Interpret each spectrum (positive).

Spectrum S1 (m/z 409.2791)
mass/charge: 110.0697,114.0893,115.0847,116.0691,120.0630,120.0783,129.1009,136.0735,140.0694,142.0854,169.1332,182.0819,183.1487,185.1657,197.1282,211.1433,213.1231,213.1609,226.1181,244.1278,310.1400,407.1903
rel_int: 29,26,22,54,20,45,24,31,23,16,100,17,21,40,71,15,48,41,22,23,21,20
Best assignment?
Fragments with one fitting formula: 120.0630 C4H10NO3+, 116.0691 C5H10NO2+, 115.0847 C5H11N2O+. Formula: undetermined. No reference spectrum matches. RT = 298 s

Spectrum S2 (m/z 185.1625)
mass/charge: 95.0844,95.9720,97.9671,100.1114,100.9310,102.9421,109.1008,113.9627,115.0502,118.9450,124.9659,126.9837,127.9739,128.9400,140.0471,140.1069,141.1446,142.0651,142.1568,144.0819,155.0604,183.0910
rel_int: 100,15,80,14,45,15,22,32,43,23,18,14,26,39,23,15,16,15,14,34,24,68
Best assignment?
Best ion formula, uncertain: C10H21N2O+. This scan alone may not settle the call. Much of the strong signal is not assigned to this ion. RT = 271 s

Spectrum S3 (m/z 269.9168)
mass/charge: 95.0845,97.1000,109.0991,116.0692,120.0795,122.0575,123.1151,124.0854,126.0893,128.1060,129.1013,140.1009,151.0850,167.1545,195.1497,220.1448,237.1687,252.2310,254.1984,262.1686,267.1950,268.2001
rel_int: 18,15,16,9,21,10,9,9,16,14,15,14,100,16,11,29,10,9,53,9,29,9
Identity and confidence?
Formula: undetermined. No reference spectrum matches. RT = 286 s

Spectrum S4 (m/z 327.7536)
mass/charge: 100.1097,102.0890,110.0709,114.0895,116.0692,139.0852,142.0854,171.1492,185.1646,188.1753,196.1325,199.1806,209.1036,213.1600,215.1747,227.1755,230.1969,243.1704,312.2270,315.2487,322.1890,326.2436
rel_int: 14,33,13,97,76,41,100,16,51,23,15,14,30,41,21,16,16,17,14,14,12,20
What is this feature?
Fragments with one fitting formula: 116.0692 C5H10NO2+, 100.1097 C6H14N+. Formula: undetermined. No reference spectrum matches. RT = 290 s

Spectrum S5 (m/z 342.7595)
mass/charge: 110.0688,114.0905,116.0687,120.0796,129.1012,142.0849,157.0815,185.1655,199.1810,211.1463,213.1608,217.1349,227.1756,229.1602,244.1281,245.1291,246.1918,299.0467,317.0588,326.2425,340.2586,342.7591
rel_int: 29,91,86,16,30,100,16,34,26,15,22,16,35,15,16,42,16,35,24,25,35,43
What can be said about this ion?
Fragments with one fitting formula: 116.0687 C5H10NO2+. Formula: undetermined. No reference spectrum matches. RT = 277 s

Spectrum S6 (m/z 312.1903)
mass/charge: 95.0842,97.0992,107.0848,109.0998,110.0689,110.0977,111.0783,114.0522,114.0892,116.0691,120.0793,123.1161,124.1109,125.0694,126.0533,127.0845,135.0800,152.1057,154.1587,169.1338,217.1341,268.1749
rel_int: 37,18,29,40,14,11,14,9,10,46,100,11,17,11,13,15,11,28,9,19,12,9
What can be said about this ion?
Fragments with one fitting formula: 169.1338 C9H17N2O+, 154.1587 C10H20N+, 123.1161 C9H15+, 116.0691 C5H10NO2+, 97.0992 C7H13+. Tentative formulas, best first: C15H26N3O4+ (score 0.38, explains 93%). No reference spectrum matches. RT = 299 s

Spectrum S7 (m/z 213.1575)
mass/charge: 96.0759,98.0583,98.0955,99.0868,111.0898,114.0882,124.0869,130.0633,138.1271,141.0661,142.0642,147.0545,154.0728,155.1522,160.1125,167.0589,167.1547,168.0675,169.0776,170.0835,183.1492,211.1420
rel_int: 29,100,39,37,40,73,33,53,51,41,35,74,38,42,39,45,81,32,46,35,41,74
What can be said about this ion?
Best ion formula, uncertain: C11H21N2O2+. This scan alone may not settle the call. Much of the strong signal is not assigned to this ion. RT = 271 s

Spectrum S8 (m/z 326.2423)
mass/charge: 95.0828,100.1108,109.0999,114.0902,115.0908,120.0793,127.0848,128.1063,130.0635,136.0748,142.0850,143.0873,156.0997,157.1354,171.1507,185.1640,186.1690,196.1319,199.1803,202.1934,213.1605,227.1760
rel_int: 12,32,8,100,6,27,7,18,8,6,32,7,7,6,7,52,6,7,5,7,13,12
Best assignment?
Fragments with one fitting formula: 100.1108 C6H14N+. Tentative formulas, best first: C17H32N3O3+ (score 0.30, explains 82%). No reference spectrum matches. RT = 297 s

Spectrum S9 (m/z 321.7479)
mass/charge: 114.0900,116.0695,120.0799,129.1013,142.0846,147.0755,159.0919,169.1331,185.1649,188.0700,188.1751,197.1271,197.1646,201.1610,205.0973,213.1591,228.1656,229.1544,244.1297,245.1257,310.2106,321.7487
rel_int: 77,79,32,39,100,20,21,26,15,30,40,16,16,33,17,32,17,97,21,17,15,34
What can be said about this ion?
Fragments with one fitting formula: 116.0695 C5H10NO2+. Formula: undetermined. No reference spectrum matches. RT = 275 s

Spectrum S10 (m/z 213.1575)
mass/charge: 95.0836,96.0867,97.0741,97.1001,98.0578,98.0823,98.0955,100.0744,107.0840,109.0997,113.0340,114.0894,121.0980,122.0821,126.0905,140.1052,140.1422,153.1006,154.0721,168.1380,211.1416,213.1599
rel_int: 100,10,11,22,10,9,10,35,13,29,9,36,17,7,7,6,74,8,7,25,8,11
ion: C7H11+,-,C5H9N2+,C7H13+,C5H8NO+,-,C6H12N+,C5H10NO+,C8H11+,C8H13+,C4H5N2O2+,C6H12NO+ (C5H9NO lost),-,-,C7H12NO+ (C4H9NO lost),C8H14NO+ (C3H7NO lost),C9H18N+ (C2H3NO2 lost),C8H13N2O+ (C3H8O lost),-,C10H18NO+ (CH3NO lost),-,C11H21N2O2+ (precursor)
What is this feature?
Likely formula C11H20N2O2 ([M+H]+, ion C11H21N2O2+). Class: Carboxylic acids and derivatives. This scan alone may not settle the call. RT = 294 s.
Candidates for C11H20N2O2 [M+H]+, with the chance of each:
CCCCCC(=O)NC1CCCNC1=O (in silico) 0.11
3-methyl-N-(2-oxopiperidin-3-yl)pentanamide, CCC(C)CC(=O)NC1CCCNC1=O 0.04
2-ethyl-N-(2-oxopiperidin-3-yl)butanamide, CCC(CC)C(=O)NC1CCCNC1=O 0.04
4-methyl-N-(2-oxopiperidin-3-yl)pentanamide, CC(C)CCC(=O)NC1CCCNC1=O 0.03
CC(C)C(C)C(=O)NC1CCCNC1=O (in silico) 0.03
none of these 0.75

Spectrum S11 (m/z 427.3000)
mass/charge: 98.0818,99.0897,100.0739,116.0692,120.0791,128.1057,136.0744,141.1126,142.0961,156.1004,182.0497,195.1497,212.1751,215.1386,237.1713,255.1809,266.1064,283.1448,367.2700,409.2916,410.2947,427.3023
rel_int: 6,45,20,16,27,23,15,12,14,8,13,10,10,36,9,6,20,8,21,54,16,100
ion: -,C5H11N2+,C5H10NO+,C5H10NO2+,C8H10N+,C7H14NO+,C8H10NO+,C6H13N4+,C6H12N3O+,C8H14NO2+,-,-,-,-,C12H21N4O+,-,-,-,C19H35N4O3+ (CH4N2O lost),C20H37N6O3+ (H2O lost),-,C20H39N6O4+ (precursor)
Annotation?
[M+H]+ of C20H38N6O4; probably leupeptin, CC(=O)NC(CC(C)C)C(=O)NC(CC(C)C)C(=O)NC(C=O)CCCNC(=N)N or a near isomer. Class: Carboxylic acids and derivatives. RT = 275 s.
Candidates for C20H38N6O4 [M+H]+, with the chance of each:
leupeptin, CC(=O)NC(CC(C)C)C(=O)NC(CC(C)C)C(=O)NC(C=O)CCCNC(=N)N 0.23
Acetyl-leucyl-isoleucyl-argininal, CCC(C)C(NC(=O)C(CC(C)C)NC(C)=O)C(=O)NC(C=O)CCCNC(=N)N 0.03
none of these 0.74

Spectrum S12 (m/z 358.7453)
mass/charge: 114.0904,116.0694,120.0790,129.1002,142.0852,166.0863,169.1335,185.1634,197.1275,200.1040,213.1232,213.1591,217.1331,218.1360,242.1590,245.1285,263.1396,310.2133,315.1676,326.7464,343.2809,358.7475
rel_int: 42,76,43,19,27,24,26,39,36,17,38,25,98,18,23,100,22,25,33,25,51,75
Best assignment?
Fragments with one fitting formula: 116.0694 C5H10NO2+. Formula: undetermined. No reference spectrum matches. RT = 280 s

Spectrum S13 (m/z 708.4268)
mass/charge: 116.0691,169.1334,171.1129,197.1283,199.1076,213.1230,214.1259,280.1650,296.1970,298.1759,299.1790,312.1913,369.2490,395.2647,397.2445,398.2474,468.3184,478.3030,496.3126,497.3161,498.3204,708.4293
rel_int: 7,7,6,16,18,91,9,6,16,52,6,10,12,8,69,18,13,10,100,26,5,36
ion: C5H10NO2+,C9H17N2O+,C8H15N2O2+,C10H17N2O2+,-,-,-,-,-,-,-,-,-,-,-,-,-,-,-,-,-,C34H58N7O9+ (precursor)
Identity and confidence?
[M+H]+ of C34H57N7O9; probably CC(C)C(NC(=O)C(NC(=O)C1CCCN1C(=O)C(N)C(C)O)C(C)C)C(=O)NC(C(=O)N1CCCC1C(=O)N1CCCC1C(=O)O)C(C)C or a near isomer. Class: Polypeptides. RT = 274 s.
Candidates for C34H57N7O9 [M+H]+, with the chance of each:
CC(C)C(NC(=O)C(NC(=O)C1CCCN1C(=O)C(N)C(C)O)C(C)C)C(=O)NC(C(=O)N1CCCC1C(=O)N1CCCC1C(=O)O)C(C)C 0.79
none of these 0.21

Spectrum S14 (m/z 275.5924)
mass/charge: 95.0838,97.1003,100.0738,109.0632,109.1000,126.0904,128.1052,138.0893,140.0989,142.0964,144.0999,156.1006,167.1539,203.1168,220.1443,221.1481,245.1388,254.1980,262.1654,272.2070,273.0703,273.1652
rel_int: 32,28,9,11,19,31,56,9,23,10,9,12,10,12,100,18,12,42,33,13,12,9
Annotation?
Formula: undetermined. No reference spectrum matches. RT = 284 s

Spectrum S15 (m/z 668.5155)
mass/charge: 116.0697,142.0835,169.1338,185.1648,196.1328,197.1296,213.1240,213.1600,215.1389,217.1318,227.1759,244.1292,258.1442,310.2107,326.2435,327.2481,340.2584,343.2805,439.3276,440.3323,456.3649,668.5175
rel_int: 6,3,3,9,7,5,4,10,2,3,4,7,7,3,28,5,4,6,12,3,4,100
ion: C5H10NO2+,-,C9H17N2O+,C10H21N2O+,C11H18NO2+,C15H17+,-,-,-,C13H17N2O+,C17H23+,-,-,-,-,-,-,-,-,-,-,C33H66N9O5+ (precursor)
Which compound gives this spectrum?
Likely formula C33H65N9O5 ([M+H]+, ion C33H66N9O5+). Class: Carboxylic acids and derivatives. RT = 294 s.
Candidates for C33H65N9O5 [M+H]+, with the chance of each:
mevalagmapeptide, CNC(C(=O)NC(C(=O)N(C)C(C(=O)N(C)C(C(=O)NC(C(=O)NCCCCN=C(N)N)C(C)C)C(C)C)C(C)C)C(C)C)C(C)C 0.30
none of these 0.70

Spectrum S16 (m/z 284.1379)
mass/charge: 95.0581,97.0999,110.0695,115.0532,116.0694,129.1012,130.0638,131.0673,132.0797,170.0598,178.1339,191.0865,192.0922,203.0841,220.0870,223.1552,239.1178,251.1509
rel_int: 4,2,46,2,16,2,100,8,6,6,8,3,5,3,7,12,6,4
ion: C5H7N2+,-,C5H8N3+,-,C5H10NO2+,-,C9H8N+,-,C9H10N+,C11H8NO+,-,-,-,-,-,-,C15H15N2O+ (CH3NO lost),-
Annotation?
[M+H]+ of C16H17N3O2; probably cyclo(L-Trp-L-Pro), O=C1NC(Cc2c[nH]c3ccccc23)C(=O)N2CCCC12 or a near isomer. Class: Carboxylic acids and derivatives. RT = 288 s.
Candidates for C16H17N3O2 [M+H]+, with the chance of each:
cyclo(L-Trp-L-Pro), O=C1NC(Cc2c[nH]c3ccccc23)C(=O)N2CCCC12 0.77
none of these 0.23

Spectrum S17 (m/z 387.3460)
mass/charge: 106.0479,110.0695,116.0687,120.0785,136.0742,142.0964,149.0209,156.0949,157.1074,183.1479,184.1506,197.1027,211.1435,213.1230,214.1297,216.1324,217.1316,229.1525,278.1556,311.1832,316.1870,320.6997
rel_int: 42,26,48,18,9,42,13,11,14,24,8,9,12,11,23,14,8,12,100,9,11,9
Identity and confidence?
Fragments with one fitting formula: 116.0687 C5H10NO2+, 106.0479 C3H8NO3+. Formula: undetermined. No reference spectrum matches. RT = 285 s

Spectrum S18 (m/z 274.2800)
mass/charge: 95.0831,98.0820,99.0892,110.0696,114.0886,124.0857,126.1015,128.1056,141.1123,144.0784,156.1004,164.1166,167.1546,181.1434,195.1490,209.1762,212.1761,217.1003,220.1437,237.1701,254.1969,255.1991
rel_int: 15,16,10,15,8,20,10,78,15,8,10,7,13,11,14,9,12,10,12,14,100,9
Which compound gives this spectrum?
Formula: undetermined. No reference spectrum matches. RT = 272 s

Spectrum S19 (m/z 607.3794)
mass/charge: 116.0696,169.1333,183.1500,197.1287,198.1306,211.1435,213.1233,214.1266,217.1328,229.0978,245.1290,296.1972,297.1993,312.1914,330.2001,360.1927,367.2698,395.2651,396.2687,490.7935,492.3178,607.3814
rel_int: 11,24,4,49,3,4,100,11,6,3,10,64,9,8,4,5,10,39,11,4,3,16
ion: C5H10NO2+,C9H17N2O+,-,-,-,-,-,-,C13H17N2O+,-,C19H17+,-,-,-,-,-,-,-,-,-,-,C30H51N6O7+ (precursor)
What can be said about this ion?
Tentatively CC(C)C(NC(=O)C1CCCN1)C(=O)NC(C(=O)NC(C(=O)N1CCCC1C(=O)N1CCCC1C(=O)O)C(C)C)C(C)C or a related isomer (C30H50N6O7, [M+H]+). Class: Polypeptides. RT = 272 s.
Candidates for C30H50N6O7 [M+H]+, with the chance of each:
CC(C)C(NC(=O)C1CCCN1)C(=O)NC(C(=O)NC(C(=O)N1CCCC1C(=O)N1CCCC1C(=O)O)C(C)C)C(C)C 0.63
CC(C)C(N)C(=O)N1CCCC1C(=O)NC(C(=O)NC(C(=O)N1CCCC1C(=O)N1CCCC1C(=O)O)C(C)C)C(C)C (in silico) 0.04
none of these 0.33

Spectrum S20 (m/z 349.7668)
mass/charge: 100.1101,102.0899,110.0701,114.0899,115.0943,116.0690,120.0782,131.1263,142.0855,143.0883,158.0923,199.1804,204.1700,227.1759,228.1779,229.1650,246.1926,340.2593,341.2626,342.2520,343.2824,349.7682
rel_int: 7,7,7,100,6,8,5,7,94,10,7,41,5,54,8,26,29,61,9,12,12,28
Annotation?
Fragments with one fitting formula: 131.1263 C5H15N4+, 116.0690 C5H10NO2+, 100.1101 C6H14N+. Formula: undetermined. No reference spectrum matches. RT = 288 s

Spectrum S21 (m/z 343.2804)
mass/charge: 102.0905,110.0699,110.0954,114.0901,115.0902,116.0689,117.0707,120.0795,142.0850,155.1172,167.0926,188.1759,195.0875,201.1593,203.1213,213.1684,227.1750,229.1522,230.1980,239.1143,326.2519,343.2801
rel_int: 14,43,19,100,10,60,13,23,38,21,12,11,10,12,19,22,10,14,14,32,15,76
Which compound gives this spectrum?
Precursor loses NH3 to 326.2519. Fragments with one fitting formula: 116.0689 C5H10NO2+. Formula: undetermined. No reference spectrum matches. RT = 292 s

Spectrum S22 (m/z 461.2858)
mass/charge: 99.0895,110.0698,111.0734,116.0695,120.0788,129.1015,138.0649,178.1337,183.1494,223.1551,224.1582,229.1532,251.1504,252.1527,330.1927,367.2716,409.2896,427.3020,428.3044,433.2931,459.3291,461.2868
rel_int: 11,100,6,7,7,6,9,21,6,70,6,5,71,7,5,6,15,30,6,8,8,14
ion: C5H11N2+,C5H8N3+,-,C5H10NO2+,C8H10N+,-,C6H8N3O+,-,C10H19N2O+,-,-,C11H21N2O3+,-,-,-,-,-,-,-,-,-,C23H37N6O4+ (precursor)
Annotation?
Best ion formula, uncertain: C23H37N6O4+. RT = 284 s

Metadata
Organism or sample type: Xenorhabdus
Instrument: impact
Preparation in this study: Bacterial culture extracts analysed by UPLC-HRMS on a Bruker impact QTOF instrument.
Title: Xenorhabdus Photorhabdus GoetheUni
Accession: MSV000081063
